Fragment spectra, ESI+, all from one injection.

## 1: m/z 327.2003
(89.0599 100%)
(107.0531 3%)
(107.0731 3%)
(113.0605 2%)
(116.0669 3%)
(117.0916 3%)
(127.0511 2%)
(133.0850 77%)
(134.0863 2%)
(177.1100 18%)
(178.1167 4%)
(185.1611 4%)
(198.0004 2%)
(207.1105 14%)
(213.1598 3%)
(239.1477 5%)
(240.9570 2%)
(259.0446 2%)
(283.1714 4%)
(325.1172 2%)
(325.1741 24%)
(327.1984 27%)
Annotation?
Tentatively heptaethylene glycol, OCCOCCOCCOCCOCCOCCOCCO (C14H30O8, [M+H]+). This scan alone may not settle the call. RT = 32 s.
Possible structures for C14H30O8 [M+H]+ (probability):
  heptaethylene glycol, OCCOCCOCCOCCOCCOCCOCCO: 0.54
  not listed: 0.46

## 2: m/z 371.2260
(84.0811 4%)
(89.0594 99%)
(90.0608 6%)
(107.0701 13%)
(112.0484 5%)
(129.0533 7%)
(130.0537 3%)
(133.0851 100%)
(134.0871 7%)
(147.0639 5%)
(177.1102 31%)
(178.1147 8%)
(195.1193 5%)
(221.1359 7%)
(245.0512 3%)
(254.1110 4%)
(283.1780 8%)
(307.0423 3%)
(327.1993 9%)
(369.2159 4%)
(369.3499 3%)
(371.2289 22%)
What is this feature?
Tentative composition C16H35O9+. This scan alone may not settle the call. RT = 34 s

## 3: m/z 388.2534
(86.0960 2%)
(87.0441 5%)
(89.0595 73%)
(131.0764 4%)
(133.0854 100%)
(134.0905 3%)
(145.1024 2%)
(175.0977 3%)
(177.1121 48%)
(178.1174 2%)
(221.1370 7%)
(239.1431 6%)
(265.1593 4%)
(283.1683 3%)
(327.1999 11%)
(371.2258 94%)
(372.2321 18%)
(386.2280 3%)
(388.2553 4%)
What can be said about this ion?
Neutral losses: NH3 to 371.2258. Main product ions: 371.2258 C16H35O9+, 133.0854 C6H13O3+, 89.0595 C4H9O2+. [M+NH4]+ of C16H34O9, probably Octaethylene glycol, OCCOCCOCCOCCOCCOCCOCCOCCO. Class: Organooxygen compounds. RT = 36 s.
Possible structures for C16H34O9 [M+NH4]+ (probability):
  Octaethylene glycol, OCCOCCOCCOCCOCCOCCOCCOCCO: 0.90
  not listed: 0.10

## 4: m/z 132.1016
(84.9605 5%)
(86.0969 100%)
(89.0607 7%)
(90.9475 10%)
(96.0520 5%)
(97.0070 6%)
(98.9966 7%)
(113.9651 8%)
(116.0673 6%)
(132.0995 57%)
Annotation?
Neutral losses: CH2O2 to 86.0969. Low-mass fragments fit 86.0969 C5H12N+. Often a marker: 86.0969 (leucine or isoleucine immonium); isomers are possible. Candidate ion formulas, none certain: C6H14NO2+, score 0.44. RT = 36 s

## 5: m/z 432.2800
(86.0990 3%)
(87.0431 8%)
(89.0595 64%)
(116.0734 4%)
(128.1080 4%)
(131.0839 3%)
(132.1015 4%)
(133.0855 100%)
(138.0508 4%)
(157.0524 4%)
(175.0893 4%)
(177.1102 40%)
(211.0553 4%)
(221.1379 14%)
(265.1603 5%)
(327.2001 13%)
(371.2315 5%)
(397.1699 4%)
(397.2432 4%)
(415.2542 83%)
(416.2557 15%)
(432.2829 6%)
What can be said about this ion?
Neutral losses: NH3 to 415.2542. Peaks explained: 415.2542 C18H39O10+, 221.1379 C10H21O5+, 133.0855 C6H13O3+, 89.0595 C4H9O2+. [M+NH4]+ of C18H38O10, probably Nonaethylene glycol, OCCOCCOCCOCCOCCOCCOCCOCCOCCO. Class: Organooxygen compounds. RT = 40 s.
Possible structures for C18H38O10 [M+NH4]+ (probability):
  Nonaethylene glycol, OCCOCCOCCOCCOCCOCCOCCOCCOCCO: 0.83
  not listed: 0.17

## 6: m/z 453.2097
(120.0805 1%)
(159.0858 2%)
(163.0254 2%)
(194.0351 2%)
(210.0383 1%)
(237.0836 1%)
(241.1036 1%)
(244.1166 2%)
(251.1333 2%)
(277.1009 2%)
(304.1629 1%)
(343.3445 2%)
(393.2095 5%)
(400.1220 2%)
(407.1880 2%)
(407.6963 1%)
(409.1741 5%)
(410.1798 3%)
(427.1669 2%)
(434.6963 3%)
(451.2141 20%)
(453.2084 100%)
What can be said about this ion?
Ion formula C18H38KO10+; adduct and structure open. Another ion of the same compound would help confirm this. RT = 41 s

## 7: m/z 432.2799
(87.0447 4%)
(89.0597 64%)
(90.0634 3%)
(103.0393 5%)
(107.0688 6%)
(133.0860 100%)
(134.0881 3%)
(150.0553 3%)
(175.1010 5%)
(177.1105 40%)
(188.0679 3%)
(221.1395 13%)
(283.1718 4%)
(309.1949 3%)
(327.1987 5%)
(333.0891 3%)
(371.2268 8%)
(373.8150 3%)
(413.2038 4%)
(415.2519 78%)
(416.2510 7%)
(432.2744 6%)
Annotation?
Neutral losses: NH3 to 415.2519. Assigned ions: 415.2519 C18H39O10+, 371.2268 C16H35O9+, 327.1987 C14H31O8+, 177.1105 C8H17O4+, 133.0860 C6H13O3+, 89.0597 C4H9O2+. [M+NH4]+ of C18H38O10, probably Nonaethylene glycol, OCCOCCOCCOCCOCCOCCOCCOCCOCCO. Class: Organooxygen compounds. RT = 41 s.
Possible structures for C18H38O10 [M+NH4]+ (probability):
  Nonaethylene glycol, OCCOCCOCCOCCOCCOCCOCCOCCOCCO: 0.84
  not listed: 0.16

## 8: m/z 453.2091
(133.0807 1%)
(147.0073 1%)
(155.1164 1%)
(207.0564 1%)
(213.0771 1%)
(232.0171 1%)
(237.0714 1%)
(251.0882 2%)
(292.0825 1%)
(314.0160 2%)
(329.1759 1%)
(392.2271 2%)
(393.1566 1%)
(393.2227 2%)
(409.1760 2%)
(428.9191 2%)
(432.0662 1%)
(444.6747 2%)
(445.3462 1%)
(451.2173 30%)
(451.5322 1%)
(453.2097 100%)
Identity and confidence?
Tentative composition C18H38KO10+. Another ion of the same compound would help confirm this. RT = 41 s

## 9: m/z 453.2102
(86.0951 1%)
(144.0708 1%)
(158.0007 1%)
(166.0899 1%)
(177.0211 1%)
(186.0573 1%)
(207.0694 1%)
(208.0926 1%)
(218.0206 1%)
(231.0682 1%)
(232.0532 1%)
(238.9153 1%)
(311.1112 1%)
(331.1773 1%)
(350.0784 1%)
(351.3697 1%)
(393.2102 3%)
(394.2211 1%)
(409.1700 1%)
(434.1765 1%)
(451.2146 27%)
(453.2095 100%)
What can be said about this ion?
Tentative composition C18H38KO10+. Another ion of the same compound would help confirm this. RT = 42 s

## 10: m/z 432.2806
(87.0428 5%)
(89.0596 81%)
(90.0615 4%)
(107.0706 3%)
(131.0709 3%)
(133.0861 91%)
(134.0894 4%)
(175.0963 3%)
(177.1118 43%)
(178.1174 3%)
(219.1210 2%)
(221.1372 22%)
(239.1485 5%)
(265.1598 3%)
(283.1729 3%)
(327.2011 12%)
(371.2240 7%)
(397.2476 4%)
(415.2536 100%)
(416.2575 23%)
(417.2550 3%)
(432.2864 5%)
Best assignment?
Neutral losses: NH3 to 415.2536. [M+NH4]+ of C18H38O10, probably Nonaethylene glycol, OCCOCCOCCOCCOCCOCCOCCOCCOCCO. Class: Organooxygen compounds. RT = 47 s.
Possible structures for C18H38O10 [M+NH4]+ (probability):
  Nonaethylene glycol, OCCOCCOCCOCCOCCOCCOCCOCCOCCO: 0.85
  not listed: 0.15

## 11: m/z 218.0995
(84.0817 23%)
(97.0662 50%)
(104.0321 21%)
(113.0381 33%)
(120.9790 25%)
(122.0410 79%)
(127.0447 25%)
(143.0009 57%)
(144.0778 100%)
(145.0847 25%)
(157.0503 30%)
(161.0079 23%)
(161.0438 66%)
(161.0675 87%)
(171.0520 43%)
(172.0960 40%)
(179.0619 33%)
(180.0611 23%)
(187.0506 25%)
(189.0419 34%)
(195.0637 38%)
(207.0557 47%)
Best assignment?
Low-mass fragments fit 113.0381 C9H5+. RT = 48 s

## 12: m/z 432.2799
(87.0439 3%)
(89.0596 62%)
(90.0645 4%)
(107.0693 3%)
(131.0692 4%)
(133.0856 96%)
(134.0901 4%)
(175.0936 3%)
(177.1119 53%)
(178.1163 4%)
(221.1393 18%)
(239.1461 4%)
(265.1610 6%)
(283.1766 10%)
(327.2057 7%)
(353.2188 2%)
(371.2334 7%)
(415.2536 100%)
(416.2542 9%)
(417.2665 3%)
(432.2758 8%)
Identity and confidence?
Neutral losses: NH3 to 415.2536. Assigned ions: 415.2536 C18H39O10+, 177.1119 C8H17O4+, 133.0856 C6H13O3+, 89.0596 C4H9O2+. [M+NH4]+ of C18H38O10, probably Nonaethylene glycol, OCCOCCOCCOCCOCCOCCOCCOCCOCCO. Class: Organooxygen compounds. RT = 48 s.
Possible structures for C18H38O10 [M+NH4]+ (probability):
  Nonaethylene glycol, OCCOCCOCCOCCOCCOCCOCCOCCOCCO: 0.85
  not listed: 0.15

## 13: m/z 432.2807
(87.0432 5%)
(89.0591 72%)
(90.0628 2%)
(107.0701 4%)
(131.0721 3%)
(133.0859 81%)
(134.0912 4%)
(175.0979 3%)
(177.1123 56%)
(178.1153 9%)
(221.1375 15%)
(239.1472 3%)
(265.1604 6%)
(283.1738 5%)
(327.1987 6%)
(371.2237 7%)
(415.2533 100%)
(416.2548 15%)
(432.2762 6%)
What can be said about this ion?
Neutral losses: NH3 to 415.2533. Peaks explained: 415.2533 C18H39O10+, 371.2237 C16H35O9+, 221.1375 C10H21O5+, 177.1123 C8H17O4+, 133.0859 C6H13O3+, 89.0591 C4H9O2+. [M+NH4]+ of C18H38O10, probably Nonaethylene glycol, OCCOCCOCCOCCOCCOCCOCCOCCOCCO. Class: Organooxygen compounds. RT = 49 s.
Possible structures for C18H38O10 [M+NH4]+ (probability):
  Nonaethylene glycol, OCCOCCOCCOCCOCCOCCOCCOCCOCCO: 0.86
  not listed: 0.14

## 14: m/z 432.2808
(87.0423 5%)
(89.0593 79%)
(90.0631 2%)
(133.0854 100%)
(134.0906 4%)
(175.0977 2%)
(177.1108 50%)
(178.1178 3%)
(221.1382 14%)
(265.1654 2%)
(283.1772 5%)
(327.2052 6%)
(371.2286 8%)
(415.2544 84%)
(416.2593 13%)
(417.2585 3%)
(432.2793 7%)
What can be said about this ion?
Neutral losses: NH3 to 415.2544. Assigned ions: 415.2544 C18H39O10+, 177.1108 C8H17O4+, 133.0854 C6H13O3+, 89.0593 C4H9O2+. [M+NH4]+ of C18H38O10, probably Nonaethylene glycol, OCCOCCOCCOCCOCCOCCOCCOCCOCCO. Class: Organooxygen compounds. RT = 50 s.
Possible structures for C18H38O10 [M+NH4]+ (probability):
  Nonaethylene glycol, OCCOCCOCCOCCOCCOCCOCCOCCOCCO: 0.86
  not listed: 0.14

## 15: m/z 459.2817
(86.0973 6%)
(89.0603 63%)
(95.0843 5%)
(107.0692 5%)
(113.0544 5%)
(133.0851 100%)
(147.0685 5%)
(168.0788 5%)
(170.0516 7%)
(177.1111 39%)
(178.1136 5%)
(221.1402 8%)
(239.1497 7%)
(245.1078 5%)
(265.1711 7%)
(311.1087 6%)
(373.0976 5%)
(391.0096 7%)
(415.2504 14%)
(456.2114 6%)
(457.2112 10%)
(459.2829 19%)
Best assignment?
Assigned ions: 133.0851 C6H13O3+, 89.0603 C4H9O2+. Tentatively decaethylene glycol, OCCOCCOCCOCCOCCOCCOCCOCCOCCOCCO (C20H42O11, [M+H]+). Class: Organooxygen compounds. RT = 52 s.
Possible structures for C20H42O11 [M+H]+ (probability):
  decaethylene glycol, OCCOCCOCCOCCOCCOCCOCCOCCOCCOCCO: 0.60
  not listed: 0.40

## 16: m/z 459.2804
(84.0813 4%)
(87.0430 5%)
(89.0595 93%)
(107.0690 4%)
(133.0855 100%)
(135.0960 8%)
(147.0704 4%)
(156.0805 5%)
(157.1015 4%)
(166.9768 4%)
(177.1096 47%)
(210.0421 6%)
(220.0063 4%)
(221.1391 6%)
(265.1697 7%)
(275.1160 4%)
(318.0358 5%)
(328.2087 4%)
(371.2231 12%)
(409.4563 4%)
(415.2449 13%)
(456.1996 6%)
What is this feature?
[M+H]+ of C20H42O11, probably decaethylene glycol, OCCOCCOCCOCCOCCOCCOCCOCCOCCOCCO. This scan alone may not settle the call. RT = 53 s.
Possible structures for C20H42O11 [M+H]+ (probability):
  decaethylene glycol, OCCOCCOCCOCCOCCOCCOCCOCCOCCOCCO: 0.71
  not listed: 0.29

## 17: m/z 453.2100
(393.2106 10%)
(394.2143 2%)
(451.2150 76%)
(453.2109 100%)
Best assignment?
Tentative composition C18H38KO10+. Another ion of the same compound would help confirm this. RT = 53 s

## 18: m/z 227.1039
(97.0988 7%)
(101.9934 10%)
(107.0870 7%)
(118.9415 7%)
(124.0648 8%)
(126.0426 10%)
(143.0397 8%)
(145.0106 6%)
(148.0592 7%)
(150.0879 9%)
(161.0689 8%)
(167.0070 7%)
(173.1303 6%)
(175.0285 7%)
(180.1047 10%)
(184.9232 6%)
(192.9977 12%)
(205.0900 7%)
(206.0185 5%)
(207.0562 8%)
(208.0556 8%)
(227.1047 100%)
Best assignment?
Tentative composition C13H16NaO2+. Another ion of the same compound would help confirm this. RT = 54 s

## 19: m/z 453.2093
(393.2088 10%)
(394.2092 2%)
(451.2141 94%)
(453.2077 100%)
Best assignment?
Tentative composition C18H38KO10+. Another ion of the same compound would help confirm this. RT = 54 s

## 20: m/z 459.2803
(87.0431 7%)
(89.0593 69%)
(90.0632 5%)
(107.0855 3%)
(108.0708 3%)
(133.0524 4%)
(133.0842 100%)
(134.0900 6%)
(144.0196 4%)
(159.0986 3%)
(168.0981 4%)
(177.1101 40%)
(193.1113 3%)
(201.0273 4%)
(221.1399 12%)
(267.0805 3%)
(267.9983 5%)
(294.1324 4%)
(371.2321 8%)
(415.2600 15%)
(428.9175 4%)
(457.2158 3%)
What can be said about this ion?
Ion formula C20H43O11+; adduct and structure open. This scan alone may not settle the call. Much of the strong signal is not assigned to this ion. RT = 54 s

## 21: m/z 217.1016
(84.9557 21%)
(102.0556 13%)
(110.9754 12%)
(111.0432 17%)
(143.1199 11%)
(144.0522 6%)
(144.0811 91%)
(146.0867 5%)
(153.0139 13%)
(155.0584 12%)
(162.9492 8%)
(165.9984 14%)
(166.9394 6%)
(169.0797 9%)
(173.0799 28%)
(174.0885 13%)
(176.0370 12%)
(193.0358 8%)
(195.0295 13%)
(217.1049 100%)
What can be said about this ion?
Low-mass fragments fit 102.0556 C4H8NO2+. RT = 55 s

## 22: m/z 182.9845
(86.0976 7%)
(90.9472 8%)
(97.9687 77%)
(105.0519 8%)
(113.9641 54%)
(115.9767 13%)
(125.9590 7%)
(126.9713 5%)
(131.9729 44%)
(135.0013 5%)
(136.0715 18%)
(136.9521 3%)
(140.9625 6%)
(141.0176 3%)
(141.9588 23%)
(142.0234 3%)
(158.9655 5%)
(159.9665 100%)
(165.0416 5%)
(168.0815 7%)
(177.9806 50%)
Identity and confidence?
Likely inorganic or metal-containing ion. RT = 56 s

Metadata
Species: Homo sapiens
MS platform: maXis
Sample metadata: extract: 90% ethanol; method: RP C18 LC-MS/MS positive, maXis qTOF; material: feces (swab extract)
Data set: AMG 500 antibiotics 09222016
